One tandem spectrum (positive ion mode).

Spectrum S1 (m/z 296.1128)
S [25-100%]: m/z 120.0802 [C8H10N+ (loss of C6H8O6)]
M [5-25%]: m/z 72.0800 [C4H10N+] 100.0749 [C5H10NO+ (loss of C9H8O5)] 103.0531 [C8H7+ (loss of C6H11NO6)] 109.1005 [C8H13+ (loss of C6H5NO6)] 121.1009 [C9H13+ (loss of C5H5NO6)] 186.0926 232.0934 237.1125
Best ion formula, uncertain: C14H18NO6+. RT = 198 s

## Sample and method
Organism listed for the study: Homo sapiens
MS platform: maXis
Method: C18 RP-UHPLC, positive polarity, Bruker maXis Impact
Extract: ethanol
Material: white.onions
Title: CIAO C18-LC-MS/MS Positive Polarity
